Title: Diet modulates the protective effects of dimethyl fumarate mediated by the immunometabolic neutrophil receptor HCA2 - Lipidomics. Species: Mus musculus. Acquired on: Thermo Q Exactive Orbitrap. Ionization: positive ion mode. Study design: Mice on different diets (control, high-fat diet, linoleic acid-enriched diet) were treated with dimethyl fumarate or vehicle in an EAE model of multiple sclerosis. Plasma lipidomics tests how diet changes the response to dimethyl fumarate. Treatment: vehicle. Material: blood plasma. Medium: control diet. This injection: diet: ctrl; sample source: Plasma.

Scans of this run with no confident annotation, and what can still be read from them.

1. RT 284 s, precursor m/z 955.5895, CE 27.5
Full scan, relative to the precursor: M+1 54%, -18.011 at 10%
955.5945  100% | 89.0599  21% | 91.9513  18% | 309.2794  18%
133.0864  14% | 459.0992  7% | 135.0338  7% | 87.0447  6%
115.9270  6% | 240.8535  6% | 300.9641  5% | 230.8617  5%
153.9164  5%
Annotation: Small ions: 89.0599 C4H9O2+, 87.0447 C4H7O2+.

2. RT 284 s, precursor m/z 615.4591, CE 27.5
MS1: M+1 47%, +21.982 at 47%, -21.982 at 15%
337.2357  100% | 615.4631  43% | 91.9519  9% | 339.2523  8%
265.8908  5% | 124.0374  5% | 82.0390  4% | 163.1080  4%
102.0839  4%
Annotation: Tentative composition C36H64NaO6+. Confidence 0.79.
Fragment ions: m/z 615.4631 precursor; m/z 337.2357 C18H34NaO4+

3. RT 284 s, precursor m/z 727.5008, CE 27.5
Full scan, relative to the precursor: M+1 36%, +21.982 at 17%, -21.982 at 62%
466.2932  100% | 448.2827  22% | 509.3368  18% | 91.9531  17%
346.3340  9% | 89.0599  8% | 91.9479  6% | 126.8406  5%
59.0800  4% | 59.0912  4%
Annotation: Small ions: 89.0599 C4H9O2+.

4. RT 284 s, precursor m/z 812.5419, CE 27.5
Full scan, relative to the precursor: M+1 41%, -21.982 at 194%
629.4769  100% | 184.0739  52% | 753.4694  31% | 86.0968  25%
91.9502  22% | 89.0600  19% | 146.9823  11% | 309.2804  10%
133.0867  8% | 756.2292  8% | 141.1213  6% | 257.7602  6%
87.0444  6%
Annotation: A weak lead: PC 34:2;O2, C42H80NO10P, [M+Na]+. This ion alone may not settle the call. Confidence 0.55.
Fragment ions: m/z 753.4694 C39H71NaO10P+; m/z 309.2804 C20H37O2+; m/z 146.9823 C2H5NaO4P+; m/z 87.0444 C4H7O2+; m/z 86.0968 C5H12N+

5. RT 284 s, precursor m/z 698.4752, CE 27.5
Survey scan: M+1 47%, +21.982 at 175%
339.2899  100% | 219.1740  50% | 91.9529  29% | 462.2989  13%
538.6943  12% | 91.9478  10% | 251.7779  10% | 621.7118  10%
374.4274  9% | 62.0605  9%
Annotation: Candidate ion formulas, none certain: C38H69NO8P+ (53% of fragment height). Small ions: 62.0605 C2H8NO+.

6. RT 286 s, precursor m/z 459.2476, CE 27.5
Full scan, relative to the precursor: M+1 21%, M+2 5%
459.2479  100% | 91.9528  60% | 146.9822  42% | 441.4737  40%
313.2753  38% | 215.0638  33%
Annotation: Tentative composition C21H41NaO7P+. Confidence 0.52.
Fragment ions: m/z 459.2479 precursor; m/z 313.2753 C19H37O3+; m/z 146.9822 C2H5NaO4P+

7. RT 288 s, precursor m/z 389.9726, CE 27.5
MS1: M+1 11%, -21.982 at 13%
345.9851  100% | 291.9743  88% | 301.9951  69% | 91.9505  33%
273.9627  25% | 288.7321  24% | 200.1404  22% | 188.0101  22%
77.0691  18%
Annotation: Reads as inorganic or metal-containing ion. Confidence 0.80.

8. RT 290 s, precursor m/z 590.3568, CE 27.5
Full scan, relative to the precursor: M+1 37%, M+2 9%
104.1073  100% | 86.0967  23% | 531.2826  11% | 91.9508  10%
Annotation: Likely the lipid PC O-20:0 (C28H58NO7P, [M+K]+). This ion alone may not settle the call. Confidence 0.75.
Fragment ions: m/z 531.2826 C25H49KO7P+; m/z 104.1073 C5H14NO+; m/z 86.0967 C5H12N+

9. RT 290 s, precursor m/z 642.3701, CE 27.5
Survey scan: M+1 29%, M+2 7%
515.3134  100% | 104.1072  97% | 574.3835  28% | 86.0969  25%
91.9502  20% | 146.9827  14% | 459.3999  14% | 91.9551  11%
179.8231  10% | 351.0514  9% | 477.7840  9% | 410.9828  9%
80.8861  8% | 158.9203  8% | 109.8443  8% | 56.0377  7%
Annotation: Small ions: 104.1072 C5H14NO+, 86.0969 C5H12N+.

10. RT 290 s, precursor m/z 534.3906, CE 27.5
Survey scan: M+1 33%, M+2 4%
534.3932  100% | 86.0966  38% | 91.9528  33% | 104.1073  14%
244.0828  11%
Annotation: Tentative composition C28H57NO6P+. This ion alone may not settle the call. Confidence 0.71.
Fragment ions: m/z 534.3932 precursor; m/z 104.1073 C5H14NO+; m/z 86.0966 C5H12N+

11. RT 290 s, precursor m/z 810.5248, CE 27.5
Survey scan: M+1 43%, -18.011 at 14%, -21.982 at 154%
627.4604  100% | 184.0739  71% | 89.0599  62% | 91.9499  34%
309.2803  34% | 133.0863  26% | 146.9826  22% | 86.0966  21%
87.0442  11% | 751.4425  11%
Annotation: Likely the lipid PS 36:2 (C42H78NO10P, [M+Na]+). This ion alone may not settle the call. Confidence 0.79.
Fragment ions: m/z 309.2803 C20H37O2+; m/z 146.9826 C2H5NaO4P+; m/z 87.0442 C4H7O2+; m/z 86.0966 C5H12N+

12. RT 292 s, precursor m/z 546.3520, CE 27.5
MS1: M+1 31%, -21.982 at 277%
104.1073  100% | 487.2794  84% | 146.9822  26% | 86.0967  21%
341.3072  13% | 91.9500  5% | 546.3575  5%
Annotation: Ion C26H54NNaO7P+, likely [M+Na]+ of C26H54NO7P; structure open. Class: Glycerophospholipids. Confidence 0.96.
Fragment ions: m/z 546.3575 precursor; m/z 487.2794 C23H45NaO7P+; m/z 341.3072 C21H41O3+; m/z 146.9822 C2H5NaO4P+; m/z 104.1073 C5H14NO+; m/z 86.0967 C5H12N+

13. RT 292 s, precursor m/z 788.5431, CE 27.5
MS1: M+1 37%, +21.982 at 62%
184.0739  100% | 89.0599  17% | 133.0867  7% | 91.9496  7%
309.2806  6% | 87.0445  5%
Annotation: Likely the lipid PS 36:2 (C42H78NO10P, [M+H]+). Confidence 0.85.
Fragment ions: m/z 309.2806 C20H37O2+; m/z 184.0739 C5H15NO4P+; m/z 87.0445 C4H7O2+

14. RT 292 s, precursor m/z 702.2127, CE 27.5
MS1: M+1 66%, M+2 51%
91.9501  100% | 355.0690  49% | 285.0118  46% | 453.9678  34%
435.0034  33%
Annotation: Reads as siloxane background ion. This scan alone may not settle the call. Confidence 0.93.

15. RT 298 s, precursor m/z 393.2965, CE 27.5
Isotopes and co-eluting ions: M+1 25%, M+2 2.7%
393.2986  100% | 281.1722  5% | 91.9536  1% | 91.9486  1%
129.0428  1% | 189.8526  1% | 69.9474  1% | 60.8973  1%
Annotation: [M+Na]+ of C22H42O4; best candidate, uncertain: Di(2-ethylhexyl) adipate, CCCCC(CC)COC(=O)CCCCC(=O)OCC(CC)CCCC. Confidence 0.54.
Fragment ions: m/z 393.2986 precursor; m/z 281.1722 C14H26NaO4+
Structure candidates for C22H42O4 [M+Na]+, most likely first: Di(2-ethylhexyl) adipate, CCCCC(CC)COC(=O)CCCCC(=O)OCC(CC)CCCC: 54%; Dioctyl adipate, CCCCCCCCOC(=O)CCCCC(=O)OCCCCCCCC: 11%; something else: 35%
